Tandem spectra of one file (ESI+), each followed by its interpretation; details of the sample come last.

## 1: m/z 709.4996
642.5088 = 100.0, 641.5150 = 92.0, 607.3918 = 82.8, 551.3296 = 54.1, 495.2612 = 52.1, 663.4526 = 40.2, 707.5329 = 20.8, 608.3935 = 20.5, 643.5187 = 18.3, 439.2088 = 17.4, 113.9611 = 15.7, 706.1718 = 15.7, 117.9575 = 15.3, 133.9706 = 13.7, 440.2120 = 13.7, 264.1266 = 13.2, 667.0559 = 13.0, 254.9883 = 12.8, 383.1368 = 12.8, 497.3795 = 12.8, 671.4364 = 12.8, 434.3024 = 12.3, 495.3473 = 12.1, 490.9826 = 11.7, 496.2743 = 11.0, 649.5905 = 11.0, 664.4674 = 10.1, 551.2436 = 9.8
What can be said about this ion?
Tentative composition C37H74O10P+. Another ion of the same compound would help confirm this. Eluted at 10.6 min.

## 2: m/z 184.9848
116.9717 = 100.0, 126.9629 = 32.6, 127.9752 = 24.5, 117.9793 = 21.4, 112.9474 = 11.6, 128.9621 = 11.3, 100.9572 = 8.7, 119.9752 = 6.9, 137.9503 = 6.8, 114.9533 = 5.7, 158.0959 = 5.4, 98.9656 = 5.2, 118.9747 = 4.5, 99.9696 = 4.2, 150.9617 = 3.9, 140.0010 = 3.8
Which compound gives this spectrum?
Reads as inorganic or metal-containing ion. Eluted at 10.9 min.

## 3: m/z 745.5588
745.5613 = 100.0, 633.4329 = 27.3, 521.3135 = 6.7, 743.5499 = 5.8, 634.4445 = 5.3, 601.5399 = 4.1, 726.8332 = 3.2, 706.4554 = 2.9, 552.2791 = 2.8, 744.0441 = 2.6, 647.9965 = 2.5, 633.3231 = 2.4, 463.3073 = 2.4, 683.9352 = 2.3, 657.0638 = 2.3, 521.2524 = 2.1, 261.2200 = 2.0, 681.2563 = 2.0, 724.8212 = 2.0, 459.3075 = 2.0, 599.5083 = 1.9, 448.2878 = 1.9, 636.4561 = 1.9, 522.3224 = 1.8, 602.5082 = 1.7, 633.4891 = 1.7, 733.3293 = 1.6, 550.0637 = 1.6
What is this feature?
Tentative formulas, best first: C45H77O8+ (score 0.22, explains 50%). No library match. Eluted at 11.0 min.

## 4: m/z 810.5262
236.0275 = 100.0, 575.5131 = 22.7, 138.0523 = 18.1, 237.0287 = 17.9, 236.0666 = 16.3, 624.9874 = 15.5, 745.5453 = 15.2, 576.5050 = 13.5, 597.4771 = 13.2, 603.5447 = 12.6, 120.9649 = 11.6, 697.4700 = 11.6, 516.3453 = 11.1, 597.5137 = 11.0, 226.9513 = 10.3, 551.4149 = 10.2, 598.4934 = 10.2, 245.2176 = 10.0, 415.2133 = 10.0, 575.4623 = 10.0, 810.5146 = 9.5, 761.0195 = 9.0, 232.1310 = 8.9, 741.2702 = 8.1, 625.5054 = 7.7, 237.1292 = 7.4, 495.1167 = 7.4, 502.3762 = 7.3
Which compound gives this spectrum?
Ion C42H78NNaO10P+, likely [M+Na]+ of C42H78NO10P; structure open. This scan alone may not settle the call. Eluted at 11.1 min.
Assigned peaks: 810.5146 = precursor; 138.0523 = C5H9NNaO2+

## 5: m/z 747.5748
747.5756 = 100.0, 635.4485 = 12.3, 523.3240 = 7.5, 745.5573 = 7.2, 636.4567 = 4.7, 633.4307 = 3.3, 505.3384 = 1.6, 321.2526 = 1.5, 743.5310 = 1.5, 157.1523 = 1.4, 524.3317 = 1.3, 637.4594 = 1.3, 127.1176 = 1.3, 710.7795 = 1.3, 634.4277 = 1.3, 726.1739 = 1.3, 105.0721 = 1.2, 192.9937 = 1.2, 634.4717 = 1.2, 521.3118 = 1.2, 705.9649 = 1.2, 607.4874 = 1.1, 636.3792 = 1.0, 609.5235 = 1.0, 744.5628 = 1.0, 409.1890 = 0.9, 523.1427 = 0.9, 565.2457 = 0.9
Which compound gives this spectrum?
Tentative formulas, best first: C43H80NaO8+ (score 0.08, explains 65%). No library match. Eluted at 11.1 min.

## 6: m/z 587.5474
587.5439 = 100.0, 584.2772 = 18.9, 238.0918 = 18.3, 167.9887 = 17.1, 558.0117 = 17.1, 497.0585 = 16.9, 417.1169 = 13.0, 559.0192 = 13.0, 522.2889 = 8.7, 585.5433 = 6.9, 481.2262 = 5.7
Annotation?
Ion formula C36H72N2NaO2+; adduct and structure open. Another ion of the same compound would help confirm this. Eluted at 11.4 min.

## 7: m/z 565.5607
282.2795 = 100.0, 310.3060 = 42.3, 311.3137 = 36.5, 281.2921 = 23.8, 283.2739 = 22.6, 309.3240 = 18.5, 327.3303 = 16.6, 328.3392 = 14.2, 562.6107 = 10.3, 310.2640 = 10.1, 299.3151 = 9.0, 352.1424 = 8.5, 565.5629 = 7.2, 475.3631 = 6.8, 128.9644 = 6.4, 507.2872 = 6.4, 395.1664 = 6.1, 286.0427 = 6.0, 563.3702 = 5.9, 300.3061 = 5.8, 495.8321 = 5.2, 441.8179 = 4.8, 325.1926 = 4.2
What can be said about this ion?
Tentatively N-[2-(hexadecanoylamino)ethyl]octadecanamide, CCCCCCCCCCCCCCCCCC(=O)NCCNC(=O)CCCCCCCCCCCCCCC or a related isomer (C36H72N2O2, [M+H]+). This scan alone may not settle the call. Eluted at 11.4 min.
Structure candidates for C36H72N2O2 [M+H]+, most likely first: 0.68 N-[2-(hexadecanoylamino)ethyl]octadecanamide, CCCCCCCCCCCCCCCCCC(=O)NCCNC(=O)CCCCCCCCCCCCCCC; 0.32 something else
Assigned peaks: 565.5629 = precursor; 309.3240 = C20H41N2+; 283.2739 = C17H35N2O+; 282.2795 = C18H36NO+; 281.2921 = C18H37N2+

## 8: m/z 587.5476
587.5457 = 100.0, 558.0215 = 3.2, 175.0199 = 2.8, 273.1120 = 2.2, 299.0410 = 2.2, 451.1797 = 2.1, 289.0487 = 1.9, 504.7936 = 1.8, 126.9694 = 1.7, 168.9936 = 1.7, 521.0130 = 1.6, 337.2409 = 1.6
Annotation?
Ion formula C36H72N2NaO2+; adduct and structure open. Another ion of the same compound would help confirm this. Eluted at 11.5 min.

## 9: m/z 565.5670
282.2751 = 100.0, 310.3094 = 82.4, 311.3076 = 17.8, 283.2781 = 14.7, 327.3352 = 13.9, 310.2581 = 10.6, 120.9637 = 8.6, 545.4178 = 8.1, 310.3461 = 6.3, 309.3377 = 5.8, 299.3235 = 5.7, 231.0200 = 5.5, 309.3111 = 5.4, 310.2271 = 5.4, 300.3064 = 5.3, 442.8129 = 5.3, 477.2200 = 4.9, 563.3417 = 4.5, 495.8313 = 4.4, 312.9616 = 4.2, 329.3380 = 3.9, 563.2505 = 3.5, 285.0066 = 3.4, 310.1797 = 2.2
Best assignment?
Tentative composition C36H73N2O2+. Much of the strong signal is not assigned to this ion. Eluted at 11.5 min.

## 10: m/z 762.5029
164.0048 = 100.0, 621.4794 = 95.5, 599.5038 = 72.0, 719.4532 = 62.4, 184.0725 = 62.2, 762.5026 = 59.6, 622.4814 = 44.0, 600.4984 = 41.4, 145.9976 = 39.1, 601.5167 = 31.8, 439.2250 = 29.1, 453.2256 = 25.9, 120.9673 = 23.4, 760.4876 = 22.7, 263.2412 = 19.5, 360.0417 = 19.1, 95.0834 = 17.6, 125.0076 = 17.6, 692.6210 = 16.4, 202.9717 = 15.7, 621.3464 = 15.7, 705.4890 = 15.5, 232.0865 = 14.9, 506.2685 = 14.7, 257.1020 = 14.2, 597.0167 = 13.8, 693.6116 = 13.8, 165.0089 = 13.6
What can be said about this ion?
Tentative composition C41H74NNaO8P+. Class: Glycerophospholipids. Eluted at 12.1 min.
Assigned peaks: 762.5026 = precursor; 705.4890 = C41H70O7P+ loss of H4NNaO; 621.3464 = C32H55NaO8P+ loss of C9H19N; 439.2250 = C23H36O6P+; 202.9717 = C4H5NaO6P+; 145.9976 = C2H6NNaO3P+; 120.9673 = C2H2O4P+

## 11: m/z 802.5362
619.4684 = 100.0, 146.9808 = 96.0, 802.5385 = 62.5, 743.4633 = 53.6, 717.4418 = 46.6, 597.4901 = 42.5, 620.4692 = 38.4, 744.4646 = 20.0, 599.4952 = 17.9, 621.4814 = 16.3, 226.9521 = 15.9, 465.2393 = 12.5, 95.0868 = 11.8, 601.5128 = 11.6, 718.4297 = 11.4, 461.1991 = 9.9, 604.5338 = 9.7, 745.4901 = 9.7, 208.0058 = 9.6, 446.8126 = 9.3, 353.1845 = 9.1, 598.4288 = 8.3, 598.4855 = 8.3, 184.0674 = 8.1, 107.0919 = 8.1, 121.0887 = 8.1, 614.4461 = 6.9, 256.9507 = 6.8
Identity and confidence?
Likely the lipid PC 38:8 (C46H76NO8P, [M+H]+). Eluted at 12.2 min.
Assigned peaks: 802.5385 = precursor; 743.4633 = C43H68O8P+ loss of C3H9N; 717.4418 = C41H66O8P+ loss of C5H11N; 465.2393 = C25H38O6P+; 353.1845 = C19H30O4P+

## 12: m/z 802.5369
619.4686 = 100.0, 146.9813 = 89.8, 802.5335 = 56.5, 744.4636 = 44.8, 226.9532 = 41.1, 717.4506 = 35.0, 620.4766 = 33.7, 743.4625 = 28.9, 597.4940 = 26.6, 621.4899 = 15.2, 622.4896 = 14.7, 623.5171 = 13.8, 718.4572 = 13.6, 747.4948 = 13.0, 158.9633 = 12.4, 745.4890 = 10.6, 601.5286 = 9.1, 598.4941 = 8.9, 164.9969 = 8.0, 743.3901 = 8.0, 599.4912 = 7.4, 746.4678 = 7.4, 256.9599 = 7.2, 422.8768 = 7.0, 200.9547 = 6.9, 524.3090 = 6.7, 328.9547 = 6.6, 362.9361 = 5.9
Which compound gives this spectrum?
A weak lead: PC 38:8, C46H76NO8P, [M+H]+. Eluted at 12.2 min.
Assigned peaks: 802.5335 = precursor; 747.4948 = C43H72O8P+ loss of C3H5N; 744.4636 = C42H67NO8P+ loss of C4H10; 743.4625 = C43H68O8P+ loss of C3H9N; 718.4572 = C44H65NO5P+ loss of C2H12O3; 717.4506 = C41H66O8P+ loss of C5H11N; 622.4896 = C37H69NO4P+ loss of C9H8O4; 621.4899 = C41H65O4+ loss of C5H12NO4P; 524.3090 = C28H47NO6P+

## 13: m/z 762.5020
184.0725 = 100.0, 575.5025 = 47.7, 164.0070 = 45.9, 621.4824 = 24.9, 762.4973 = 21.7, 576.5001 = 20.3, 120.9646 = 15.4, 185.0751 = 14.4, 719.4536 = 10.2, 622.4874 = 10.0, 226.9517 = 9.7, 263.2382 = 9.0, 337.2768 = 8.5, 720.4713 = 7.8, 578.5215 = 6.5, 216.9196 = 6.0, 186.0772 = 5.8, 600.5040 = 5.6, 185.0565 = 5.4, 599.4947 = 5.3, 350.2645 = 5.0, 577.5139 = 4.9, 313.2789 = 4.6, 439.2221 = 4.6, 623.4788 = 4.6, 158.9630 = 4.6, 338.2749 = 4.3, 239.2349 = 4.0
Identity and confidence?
Tentative composition C41H74NNaO8P+. Class: Glycerophospholipids. Eluted at 12.2 min.
Assigned peaks: 762.4973 = precursor; 621.4824 = C39H66NaO4+ loss of C2H8NO4P; 576.5001 = C36H66NO4+ loss of C5H8NaO4P; 350.2645 = C19H37NNaO3+; 263.2382 = C18H31O+; 164.0070 = C2H8NNaO4P+

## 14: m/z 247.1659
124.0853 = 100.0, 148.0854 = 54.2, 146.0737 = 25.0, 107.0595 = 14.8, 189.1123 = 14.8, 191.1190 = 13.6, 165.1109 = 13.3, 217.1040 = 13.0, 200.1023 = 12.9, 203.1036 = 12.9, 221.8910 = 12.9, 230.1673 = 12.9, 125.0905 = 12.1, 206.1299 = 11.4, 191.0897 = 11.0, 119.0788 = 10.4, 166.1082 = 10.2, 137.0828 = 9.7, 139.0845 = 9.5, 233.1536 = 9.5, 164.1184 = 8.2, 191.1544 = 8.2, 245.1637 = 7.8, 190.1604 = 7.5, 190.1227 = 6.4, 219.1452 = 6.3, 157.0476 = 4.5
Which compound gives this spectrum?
Ion formula C12H19N6+; adduct and structure open. This scan alone may not settle the call. Eluted at 12.3 min.
Assigned peaks: 203.1036 = C9H11N6+ loss of C3H8; 189.1123 = C10H13N4+ loss of C2H6N2; 166.1082 = C7H12N5+ loss of C5H7N; 164.1184 = C9H14N3+ loss of C3H5N3; 148.0854 = C8H10N3+ loss of C4H9N3; 137.0828 = C6H9N4+ loss of C6H10N2; 124.0853 = C6H10N3+ loss of C6H9N3; 107.0595 = C6H7N2+ loss of C6H12N4

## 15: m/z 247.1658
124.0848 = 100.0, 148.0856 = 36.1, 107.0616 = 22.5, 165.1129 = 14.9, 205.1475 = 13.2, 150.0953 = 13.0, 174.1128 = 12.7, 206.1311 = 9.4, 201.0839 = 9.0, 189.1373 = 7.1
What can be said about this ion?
Ion formula C12H19N6+; adduct and structure open. This scan alone may not settle the call. Much of the strong signal is not assigned to this ion. Eluted at 12.3 min.

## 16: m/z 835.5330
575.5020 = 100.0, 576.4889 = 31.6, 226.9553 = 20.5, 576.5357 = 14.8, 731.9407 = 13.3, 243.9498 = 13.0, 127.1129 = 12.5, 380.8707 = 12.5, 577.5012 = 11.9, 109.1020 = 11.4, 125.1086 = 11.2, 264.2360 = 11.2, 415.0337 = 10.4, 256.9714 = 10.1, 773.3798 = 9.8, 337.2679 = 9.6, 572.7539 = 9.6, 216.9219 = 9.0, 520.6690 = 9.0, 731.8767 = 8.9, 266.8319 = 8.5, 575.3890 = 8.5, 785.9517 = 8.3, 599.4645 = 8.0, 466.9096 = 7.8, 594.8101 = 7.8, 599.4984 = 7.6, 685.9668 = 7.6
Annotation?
Ion C43H80O13P+, likely [M+H]+ of C43H79O13P; structure open. Eluted at 12.3 min.
Assigned peaks: 599.4984 = C39H67O4+; 599.4645 = C31H68O8P+; 575.5020 = C37H67O4+; 575.3890 = C27H60O10P+; 109.1020 = C8H13+

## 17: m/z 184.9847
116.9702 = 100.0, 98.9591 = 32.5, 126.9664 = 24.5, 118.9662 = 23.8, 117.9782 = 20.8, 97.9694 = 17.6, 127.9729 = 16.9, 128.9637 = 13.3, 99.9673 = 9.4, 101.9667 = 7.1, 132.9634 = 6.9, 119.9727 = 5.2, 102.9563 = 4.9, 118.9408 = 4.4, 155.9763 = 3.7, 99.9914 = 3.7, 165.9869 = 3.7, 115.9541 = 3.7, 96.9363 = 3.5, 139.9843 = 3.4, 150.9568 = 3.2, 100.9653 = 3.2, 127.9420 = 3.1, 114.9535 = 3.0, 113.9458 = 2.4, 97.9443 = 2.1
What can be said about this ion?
Reads as inorganic or metal-containing ion. Eluted at 12.4 min.

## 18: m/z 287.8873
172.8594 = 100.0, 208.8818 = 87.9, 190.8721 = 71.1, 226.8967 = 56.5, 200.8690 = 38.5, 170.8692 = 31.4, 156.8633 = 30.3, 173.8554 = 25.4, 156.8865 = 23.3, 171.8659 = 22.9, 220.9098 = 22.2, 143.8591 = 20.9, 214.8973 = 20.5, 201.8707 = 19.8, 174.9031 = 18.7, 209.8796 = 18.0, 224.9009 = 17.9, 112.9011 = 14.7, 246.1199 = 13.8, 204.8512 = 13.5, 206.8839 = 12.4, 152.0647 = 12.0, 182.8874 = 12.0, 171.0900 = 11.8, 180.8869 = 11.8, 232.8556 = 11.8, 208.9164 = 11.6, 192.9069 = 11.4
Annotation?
Tentative composition C5H4BrN3NaOS2+. This scan alone may not settle the call. Much of the strong signal is not assigned to this ion. Eluted at 12.5 min.

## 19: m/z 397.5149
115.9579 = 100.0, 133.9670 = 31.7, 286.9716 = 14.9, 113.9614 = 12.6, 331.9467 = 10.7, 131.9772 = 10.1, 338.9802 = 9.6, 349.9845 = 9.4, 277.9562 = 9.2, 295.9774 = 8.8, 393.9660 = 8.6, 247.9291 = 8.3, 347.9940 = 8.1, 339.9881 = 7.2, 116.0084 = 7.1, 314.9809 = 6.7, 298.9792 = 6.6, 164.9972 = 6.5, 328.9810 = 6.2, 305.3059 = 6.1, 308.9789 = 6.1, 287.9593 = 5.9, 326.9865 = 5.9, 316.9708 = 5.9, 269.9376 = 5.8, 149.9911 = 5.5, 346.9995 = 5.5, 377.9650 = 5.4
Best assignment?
Reads as inorganic or metal-containing ion. This scan alone may not settle the call. Eluted at 12.7 min.

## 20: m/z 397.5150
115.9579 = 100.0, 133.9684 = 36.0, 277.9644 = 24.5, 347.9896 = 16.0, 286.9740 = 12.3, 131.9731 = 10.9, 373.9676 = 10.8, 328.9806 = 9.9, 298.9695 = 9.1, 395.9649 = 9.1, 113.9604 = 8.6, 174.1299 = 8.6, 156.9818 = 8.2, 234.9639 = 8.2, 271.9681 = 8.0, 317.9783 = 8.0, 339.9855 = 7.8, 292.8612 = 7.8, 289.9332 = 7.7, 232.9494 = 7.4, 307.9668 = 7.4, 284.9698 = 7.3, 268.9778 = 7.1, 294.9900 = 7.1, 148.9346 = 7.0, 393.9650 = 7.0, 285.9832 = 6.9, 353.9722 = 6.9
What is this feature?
Reads as inorganic or metal-containing ion. This scan alone may not settle the call. Eluted at 12.7 min.

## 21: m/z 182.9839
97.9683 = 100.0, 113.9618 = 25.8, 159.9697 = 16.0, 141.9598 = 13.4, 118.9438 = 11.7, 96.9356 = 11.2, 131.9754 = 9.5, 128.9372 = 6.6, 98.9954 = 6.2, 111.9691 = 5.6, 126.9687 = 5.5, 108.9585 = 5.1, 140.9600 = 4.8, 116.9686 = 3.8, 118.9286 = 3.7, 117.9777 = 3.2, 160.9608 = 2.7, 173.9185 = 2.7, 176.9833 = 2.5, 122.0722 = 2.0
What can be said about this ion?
Reads as inorganic or metal-containing ion. Eluted at 12.8 min.

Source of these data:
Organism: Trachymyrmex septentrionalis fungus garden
Instrument: maXis
Preparation in this study: Fungus garden extracted with DCM:MeOH 2:1; UPLC on Kinetex 1.7 um C18 column (50x2.1 mm) with maXis Q-TOF (Bruker) ESI MS/MS.
Sample metadata: material: fungus garden; extract: DCM:MeOH 2:1; method: C18 UHPLC, maXis Q-TOF ESI
Title: 20180213 NSF FGA metadata MassIVE
